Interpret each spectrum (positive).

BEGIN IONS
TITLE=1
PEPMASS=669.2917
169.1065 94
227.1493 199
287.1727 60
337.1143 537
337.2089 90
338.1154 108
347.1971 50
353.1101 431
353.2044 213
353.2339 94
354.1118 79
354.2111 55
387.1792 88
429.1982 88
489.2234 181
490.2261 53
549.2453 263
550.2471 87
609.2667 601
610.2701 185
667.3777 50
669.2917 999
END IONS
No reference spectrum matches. Formula: undetermined. Mass differences fit C2H4O2 to 609.2667, C6H12O6 to 489.2234. It comes off at 316 s.

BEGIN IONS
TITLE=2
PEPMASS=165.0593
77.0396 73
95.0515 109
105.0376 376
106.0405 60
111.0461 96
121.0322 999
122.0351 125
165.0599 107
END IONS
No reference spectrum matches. Candidate ion formulas, none certain: C6H13O3S+ (score 0.34, explains 72%). Mass differences fit C2H4O2 to 105.0376. It comes off at 308 s.

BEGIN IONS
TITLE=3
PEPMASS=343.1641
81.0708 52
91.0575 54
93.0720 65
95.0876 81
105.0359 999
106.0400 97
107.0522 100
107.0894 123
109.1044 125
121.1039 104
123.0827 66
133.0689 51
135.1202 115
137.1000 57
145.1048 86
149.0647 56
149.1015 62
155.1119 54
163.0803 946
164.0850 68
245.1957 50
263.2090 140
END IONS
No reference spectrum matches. Formula: undetermined. Mass differences fit SO3 to 263.2090. Low-mass fragments fit 81.0708 C6H9+. It comes off at 306 s.

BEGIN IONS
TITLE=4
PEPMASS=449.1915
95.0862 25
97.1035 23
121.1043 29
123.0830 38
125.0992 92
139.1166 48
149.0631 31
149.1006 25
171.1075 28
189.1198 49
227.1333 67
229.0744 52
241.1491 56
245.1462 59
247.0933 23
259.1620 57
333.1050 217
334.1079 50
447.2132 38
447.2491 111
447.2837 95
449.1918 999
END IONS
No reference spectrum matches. Formula: undetermined. Low-mass fragments fit 95.0862 C7H11+. It comes off at 305 s.

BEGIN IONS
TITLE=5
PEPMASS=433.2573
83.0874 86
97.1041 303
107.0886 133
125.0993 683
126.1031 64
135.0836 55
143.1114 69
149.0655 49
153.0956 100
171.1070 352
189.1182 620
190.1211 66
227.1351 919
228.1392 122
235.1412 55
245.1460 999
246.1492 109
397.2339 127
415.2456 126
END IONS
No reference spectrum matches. Formula: undetermined. Mass differences fit H2O to 415.2456, 2 H2O to 397.2339. Low-mass fragments fit 83.0874 C6H11+. It comes off at 289 s.

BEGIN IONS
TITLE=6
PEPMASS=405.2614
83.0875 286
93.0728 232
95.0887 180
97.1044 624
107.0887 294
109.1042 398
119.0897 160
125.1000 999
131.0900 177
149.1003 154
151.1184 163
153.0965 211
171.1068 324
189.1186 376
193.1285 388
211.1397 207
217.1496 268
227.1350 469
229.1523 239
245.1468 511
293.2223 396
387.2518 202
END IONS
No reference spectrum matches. Formula: undetermined. Mass differences fit H2O to 387.2518. Low-mass fragments fit 83.0875 C6H11+. It comes off at 284 s.

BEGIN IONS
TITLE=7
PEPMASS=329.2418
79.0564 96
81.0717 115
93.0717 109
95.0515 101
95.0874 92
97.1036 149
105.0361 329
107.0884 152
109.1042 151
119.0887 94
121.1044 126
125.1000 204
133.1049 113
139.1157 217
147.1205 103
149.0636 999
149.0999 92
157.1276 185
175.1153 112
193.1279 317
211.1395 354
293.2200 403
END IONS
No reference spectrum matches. Formula: undetermined. Mass differences fit 2 H2O to 293.2200. Low-mass fragments fit 95.0874 C7H11+, 93.0717 C7H9+, 81.0717 C6H9+. It comes off at 298 s.

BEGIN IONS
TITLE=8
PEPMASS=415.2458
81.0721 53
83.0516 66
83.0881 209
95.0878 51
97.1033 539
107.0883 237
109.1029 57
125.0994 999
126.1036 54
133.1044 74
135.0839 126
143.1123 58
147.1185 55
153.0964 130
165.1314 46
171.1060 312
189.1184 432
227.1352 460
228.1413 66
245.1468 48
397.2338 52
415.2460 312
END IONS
Best ion formula, uncertain: C23H36NaO5+. This ion alone may not settle the call. Some main peaks are unassigned, so the spectrum may be mixed. It comes off at 293 s.

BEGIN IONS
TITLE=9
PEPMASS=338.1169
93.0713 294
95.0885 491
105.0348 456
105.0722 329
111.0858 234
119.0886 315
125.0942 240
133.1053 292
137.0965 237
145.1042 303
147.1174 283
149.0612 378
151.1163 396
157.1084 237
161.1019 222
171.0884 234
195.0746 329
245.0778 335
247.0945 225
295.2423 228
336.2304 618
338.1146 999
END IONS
Best ion formula, uncertain: C16H15F2N5Na+. This scan alone may not settle the call. It comes off at 323 s.

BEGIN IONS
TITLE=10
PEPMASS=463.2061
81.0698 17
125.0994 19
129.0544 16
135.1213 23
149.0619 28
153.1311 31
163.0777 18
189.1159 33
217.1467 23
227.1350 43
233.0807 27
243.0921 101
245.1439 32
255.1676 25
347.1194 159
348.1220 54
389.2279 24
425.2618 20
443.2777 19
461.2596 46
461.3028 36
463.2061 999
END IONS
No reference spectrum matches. Formula: undetermined. It comes off at 323 s.

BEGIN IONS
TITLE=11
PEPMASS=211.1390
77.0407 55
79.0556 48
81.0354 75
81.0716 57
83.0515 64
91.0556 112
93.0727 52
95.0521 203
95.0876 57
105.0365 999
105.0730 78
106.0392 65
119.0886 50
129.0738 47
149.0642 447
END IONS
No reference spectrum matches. Formula: undetermined. It comes off at 300 s.

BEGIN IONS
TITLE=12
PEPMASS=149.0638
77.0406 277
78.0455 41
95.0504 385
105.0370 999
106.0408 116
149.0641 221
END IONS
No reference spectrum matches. Candidate ion formulas, none certain: C6H13O2S+ (score 0.60, explains 82%). Under C6H13O2S+: main product ions: 105.0370 C4H9OS+, 95.0504 C6H7O+. It comes off at 308 s.

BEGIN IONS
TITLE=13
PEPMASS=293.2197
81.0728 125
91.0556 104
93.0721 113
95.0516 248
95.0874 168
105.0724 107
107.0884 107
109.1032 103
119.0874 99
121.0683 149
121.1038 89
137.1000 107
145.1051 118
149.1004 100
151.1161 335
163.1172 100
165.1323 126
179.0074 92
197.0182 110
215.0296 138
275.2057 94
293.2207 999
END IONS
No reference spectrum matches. Formula: undetermined. Low-mass fragments fit 109.1032 C8H13+, 95.0874 C7H11+. It comes off at 300 s.

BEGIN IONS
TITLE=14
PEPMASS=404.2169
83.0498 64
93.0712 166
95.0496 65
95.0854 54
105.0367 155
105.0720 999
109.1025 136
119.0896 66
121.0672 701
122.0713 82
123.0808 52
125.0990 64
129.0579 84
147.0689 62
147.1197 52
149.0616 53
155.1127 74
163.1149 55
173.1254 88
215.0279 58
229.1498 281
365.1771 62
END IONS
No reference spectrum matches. Formula: undetermined. Low-mass fragments fit 109.1025 C8H13+, 93.0712 C7H9+. It comes off at 322 s.

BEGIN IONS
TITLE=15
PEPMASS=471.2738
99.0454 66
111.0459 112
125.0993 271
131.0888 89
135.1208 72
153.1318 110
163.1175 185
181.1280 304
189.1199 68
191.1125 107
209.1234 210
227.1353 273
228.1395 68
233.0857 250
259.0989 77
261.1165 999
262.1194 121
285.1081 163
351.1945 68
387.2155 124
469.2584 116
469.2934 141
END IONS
Best ion formula, uncertain: C26H40NaO6+. This ion alone may not settle the call. Some main peaks are unassigned, so the spectrum may be mixed. It comes off at 299 s.

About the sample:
Organism: Homo sapiens
MS platform: maXis
Preparation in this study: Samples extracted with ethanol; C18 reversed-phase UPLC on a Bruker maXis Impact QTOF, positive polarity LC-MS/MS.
This injection: clinical group: healthy late preterm infant; material: oral cavity swab; method: C18 RP-UPLC maXis Impact positive mode
MassIVE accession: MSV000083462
